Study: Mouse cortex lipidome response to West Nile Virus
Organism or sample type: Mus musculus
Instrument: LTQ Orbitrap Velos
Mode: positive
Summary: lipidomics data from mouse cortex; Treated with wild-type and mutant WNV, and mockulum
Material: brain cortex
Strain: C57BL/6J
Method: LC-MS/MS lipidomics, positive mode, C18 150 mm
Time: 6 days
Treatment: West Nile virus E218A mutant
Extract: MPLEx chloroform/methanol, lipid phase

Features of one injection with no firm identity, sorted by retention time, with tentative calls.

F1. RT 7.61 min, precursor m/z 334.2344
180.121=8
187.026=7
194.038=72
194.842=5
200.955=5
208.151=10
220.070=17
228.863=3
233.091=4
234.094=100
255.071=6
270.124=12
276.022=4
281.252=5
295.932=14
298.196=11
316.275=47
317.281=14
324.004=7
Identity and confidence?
The ion is C18H33NNaO3+. Another ion of the same compound would help confirm this.

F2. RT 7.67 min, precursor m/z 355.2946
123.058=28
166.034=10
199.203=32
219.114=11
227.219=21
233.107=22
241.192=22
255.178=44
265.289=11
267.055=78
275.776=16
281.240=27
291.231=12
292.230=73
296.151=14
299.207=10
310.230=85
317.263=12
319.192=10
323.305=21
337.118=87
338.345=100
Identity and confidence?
Likely siloxane background ion. This scan alone may not settle the call. (p = 0.93)

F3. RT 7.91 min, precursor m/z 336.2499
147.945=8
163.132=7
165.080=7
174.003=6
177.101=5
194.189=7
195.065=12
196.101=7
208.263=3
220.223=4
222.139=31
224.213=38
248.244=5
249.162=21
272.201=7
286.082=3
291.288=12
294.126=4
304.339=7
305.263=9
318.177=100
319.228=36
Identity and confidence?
The ion is C18H35NNaO3+. Another ion of the same compound would help confirm this.

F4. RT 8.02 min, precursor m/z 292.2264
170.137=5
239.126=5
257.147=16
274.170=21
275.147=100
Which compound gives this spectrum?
Best ion formula, uncertain: C18H30NO2+. This scan alone may not settle the call. Some main peaks are unassigned, so the spectrum may be mixed.

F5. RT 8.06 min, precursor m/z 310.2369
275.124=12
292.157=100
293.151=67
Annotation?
The ion is C18H32NO3+. This scan alone may not settle the call. Some main peaks are unassigned, so the spectrum may be mixed.

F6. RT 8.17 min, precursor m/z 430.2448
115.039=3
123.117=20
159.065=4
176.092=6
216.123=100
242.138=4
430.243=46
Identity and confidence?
Likely COC(=O)CCC(=O)OCCN1C(C)(C)CC(OC(=O)CCC(=O)OC)CC1(C)C (C21H35NO8, [M+H]+). Likely class: Carboxylic acids and derivatives. (p = 0.76).
Chance of each structure for C21H35NO8 [M+H]+: COC(=O)CCC(=O)OCCN1C(C)(C)CC(OC(=O)CCC(=O)OC)CC1(C)C, p=76% | other, p=24%
Annotated peaks: 123.117 C9H15+ | 159.065 C7H11O4+ (*CCOC(=O)CCC(=O)OC) | 176.092 C7H14NO4+ | 216.123 C10H18NO4+ | 242.138 C12H20NO4+ (C9H16O4 lost) | 430.243 precursor

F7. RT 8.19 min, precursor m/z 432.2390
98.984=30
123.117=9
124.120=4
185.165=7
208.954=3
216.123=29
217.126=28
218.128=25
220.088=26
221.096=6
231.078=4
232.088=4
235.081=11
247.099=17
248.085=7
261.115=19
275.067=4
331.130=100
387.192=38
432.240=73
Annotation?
Best ion formula, uncertain: C24H34NO6+. This scan alone may not settle the call. Some main peaks are unassigned, so the spectrum may be mixed.

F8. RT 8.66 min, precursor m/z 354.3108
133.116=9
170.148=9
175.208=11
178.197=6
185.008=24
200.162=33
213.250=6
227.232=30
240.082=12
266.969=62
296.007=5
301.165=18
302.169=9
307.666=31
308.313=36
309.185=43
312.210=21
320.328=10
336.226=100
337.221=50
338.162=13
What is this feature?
Likely siloxane background ion. This scan alone may not settle the call. (p = 0.93)

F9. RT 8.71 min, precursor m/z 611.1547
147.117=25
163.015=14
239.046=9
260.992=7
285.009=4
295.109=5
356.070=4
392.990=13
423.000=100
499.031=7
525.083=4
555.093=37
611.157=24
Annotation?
Precursor loses C4H8 to 555.093. Low-mass fragments fit 147.117 C11H15+.

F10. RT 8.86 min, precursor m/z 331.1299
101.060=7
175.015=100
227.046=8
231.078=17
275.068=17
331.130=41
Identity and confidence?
Best ion formula, uncertain: C15H24O6P+. (p = 0.50).
Chance of each structure for C15H23O6P [M+H]+: CCCCOP(=O)(OCC1(CO)COC1)Oc1ccccc1 (in silico), p=15% | other, p=85%
Annotated peaks: 101.060 C5H9O2+ | 175.015 C6H8O4P+ (C9H16O2 lost) | 227.046 C10H12O4P+ (C5H12O2 lost) | 231.078 C10H16O4P+ (C5H8O2 lost) | 275.068 C11H16O6P+ (C4H8 lost) | 331.130 precursor

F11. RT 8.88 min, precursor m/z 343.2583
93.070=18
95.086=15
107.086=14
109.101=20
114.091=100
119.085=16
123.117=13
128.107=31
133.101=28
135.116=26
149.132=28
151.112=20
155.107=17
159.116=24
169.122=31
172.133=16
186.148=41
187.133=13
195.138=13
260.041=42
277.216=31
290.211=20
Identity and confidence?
Low-mass fragments fit 169.122 C10H17O2+, 155.107 C9H15O2+, 151.112 C10H15O+, 149.132 C11H17+, 135.116 C10H15+, 133.101 C10H13+, 128.107 C7H14NO+, 123.117 C9H15+, 119.085 C9H11+, 114.091 C6H12NO+, 109.101 C8H13+, 107.086 C8H11+, 95.086 C7H11+, 93.070 C7H9+.

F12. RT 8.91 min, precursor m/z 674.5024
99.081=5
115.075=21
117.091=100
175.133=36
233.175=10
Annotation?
Likely PPG (11), CC(O)COC(C)COC(C)COC(C)COC(C)COC(C)COC(C)COC(C)COC(C)COC(C)COC(C)CO (C33H68O12, [M+NH4]+). Likely class: Organooxygen compounds. (p = 0.71).
Chance of each structure for C33H68O12 [M+NH4]+: PPG (11), CC(O)COC(C)COC(C)COC(C)COC(C)COC(C)COC(C)COC(C)COC(C)COC(C)COC(C)CO, p=71% | other, p=29%
Annotated peaks: 99.081 C6H11O+ | 115.075 C6H11O2+ | 117.091 C6H13O2+ | 175.133 C9H19O3+ | 233.175 C12H25O4+

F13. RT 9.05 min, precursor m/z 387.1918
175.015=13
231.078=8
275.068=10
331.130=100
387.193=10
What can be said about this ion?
Precursor loses C4H8 to 331.130. Tentative formulas, best first: C19H32O6P+ (100% of fragment height); C24H28NaO3+ (100% of fragment height). The first would be C19H31O6P as [M+H]+. Assuming C19H32O6P+: peaks explained: 331.130 C15H24O6P+, 275.068 C11H16O6P+, 231.078 C10H16O4P+, 175.015 C6H8O4P+. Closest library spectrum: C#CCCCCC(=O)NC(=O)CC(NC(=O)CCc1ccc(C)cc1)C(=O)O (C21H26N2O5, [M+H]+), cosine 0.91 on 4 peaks; too weak to name it.

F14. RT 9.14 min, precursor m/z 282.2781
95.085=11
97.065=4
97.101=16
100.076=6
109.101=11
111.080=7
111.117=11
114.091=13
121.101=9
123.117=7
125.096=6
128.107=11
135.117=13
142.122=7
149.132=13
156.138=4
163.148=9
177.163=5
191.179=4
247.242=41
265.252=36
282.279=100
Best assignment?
Tentatively the lipid FA 18:1 amide (C18H35NO, [M+H]+). (p = 0.50).
Annotated peaks: 95.085 C7H11+ (C11H25NO lost) | 97.065 C6H9O+ (C12H27N lost) | 97.101 C7H13+ (C11H23NO lost) | 100.076 C5H10NO+ (C13H26 lost) | 109.101 C8H13+ (C10H23NO lost) | 111.080 C7H11O+ (C11H25N lost) | 111.117 C8H15+ (C10H21NO lost) | 114.091 C6H12NO+ (C12H24 lost) | 121.101 C9H13+ (C9H23NO lost) | 123.117 C9H15+ (C9H21NO lost) | 125.096 C8H13O+ (C10H23N lost) | 128.107 C7H14NO+ (C11H22 lost) | 135.117 C10H15+ (C8H21NO lost) | 142.122 C8H16NO+ (C10H20 lost) | 149.132 C11H17+ (C7H19NO lost) | 156.138 C9H18NO+ (C9H18 lost) | 247.242 C18H31+ (H2O + NH3 lost) | 265.252 C18H33O+ (NH3 lost) | 282.279 precursor

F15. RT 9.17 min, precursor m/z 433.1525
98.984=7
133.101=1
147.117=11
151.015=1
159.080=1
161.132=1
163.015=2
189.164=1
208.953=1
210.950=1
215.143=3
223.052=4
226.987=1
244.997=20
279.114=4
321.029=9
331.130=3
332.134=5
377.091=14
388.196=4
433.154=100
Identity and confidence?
Precursor loses C4H8 to 377.091. Low-mass fragments fit 161.132 C12H17+, 147.117 C11H15+. Tentative formulas, best first: C24H27NaO4P+ (89% of fragment height).

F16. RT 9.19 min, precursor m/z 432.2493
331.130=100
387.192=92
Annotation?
Precursor loses C2H7N to 387.192. Tentative formulas, best first: C21H39NO6P+ (100% of fragment height). The first would be C21H38NO6P as [M+H]+. Assuming C21H39NO6P+: peaks explained: 387.192 C19H32O6P+, 331.130 C15H24O6P+.

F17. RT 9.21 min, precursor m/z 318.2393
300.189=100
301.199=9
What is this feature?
The ion is C18H33NNaO2+. Another ion of the same compound would help confirm this. Some main peaks are unassigned, so the spectrum may be mixed.

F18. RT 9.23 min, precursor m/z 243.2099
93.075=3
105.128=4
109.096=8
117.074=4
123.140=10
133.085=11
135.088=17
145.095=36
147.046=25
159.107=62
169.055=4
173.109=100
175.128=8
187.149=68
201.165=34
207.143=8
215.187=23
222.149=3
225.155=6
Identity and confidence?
Precursor loses C3H6 to 201.165, C4H8 to 187.149.

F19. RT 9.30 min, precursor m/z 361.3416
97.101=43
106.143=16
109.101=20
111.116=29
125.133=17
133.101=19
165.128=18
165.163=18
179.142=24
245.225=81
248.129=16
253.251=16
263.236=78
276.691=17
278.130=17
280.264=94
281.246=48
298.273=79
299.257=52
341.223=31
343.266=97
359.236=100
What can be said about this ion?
Low-mass fragments fit 133.101 C10H13+, 125.133 C9H17+, 111.116 C8H15+, 109.101 C8H13+, 97.101 C7H13+.

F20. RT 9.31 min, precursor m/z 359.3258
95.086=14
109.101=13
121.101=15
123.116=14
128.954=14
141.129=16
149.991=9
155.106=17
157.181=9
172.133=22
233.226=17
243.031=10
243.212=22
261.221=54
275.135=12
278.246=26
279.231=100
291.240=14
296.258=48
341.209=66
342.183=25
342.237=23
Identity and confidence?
Best ion formula, uncertain: C20H43N2O3+. This scan alone may not settle the call.

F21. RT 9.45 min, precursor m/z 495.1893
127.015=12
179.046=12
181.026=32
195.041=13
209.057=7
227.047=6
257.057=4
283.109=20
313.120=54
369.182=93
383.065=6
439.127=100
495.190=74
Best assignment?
Precursor loses C4H8 to 439.127. Tentative formulas, best first: C21H37O9P2+ (98% of fragment height). The first would be C21H36O9P2 as [M+H]+. Assuming C21H37O9P2+: peaks explained: 439.127 C17H29O9P2+, 383.065 C13H21O9P2+, 369.182 C19H30O5P+, 313.120 C15H22O5P+, 283.109 C14H20O4P+, 227.047 C10H12O4P+, 209.057 C7H14O5P+, 195.041 C6H12O5P+, 181.026 C5H10O5P+, 179.046 C6H12O4P+, 127.015 C2H8O4P+.

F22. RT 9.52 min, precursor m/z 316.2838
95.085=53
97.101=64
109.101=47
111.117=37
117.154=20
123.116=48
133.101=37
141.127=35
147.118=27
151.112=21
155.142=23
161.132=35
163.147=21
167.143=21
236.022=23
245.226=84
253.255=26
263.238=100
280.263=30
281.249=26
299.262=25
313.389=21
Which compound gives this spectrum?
The ion is C18H38NO3+. (p = 1.00).
Annotated peaks: 95.085 C7H11+ | 97.101 C7H13+ | 109.101 C8H13+ | 111.117 C8H15+ | 123.116 C9H15+ (C9H23NO3 lost) | 133.101 C10H13+ (C8H25NO3 lost) | 141.127 C9H17O+ (C9H21NO2 lost) | 151.112 C10H15O+ (C8H23NO2 lost) | 161.132 C12H17+ (C6H21NO3 lost) | 163.147 C12H19+ (C6H19NO3 lost) | 167.143 C11H19O+ (C7H19NO2 lost) | 245.226 C18H29+ (H9NO3 lost) | 280.263 C18H34NO+ (2 H2O lost)
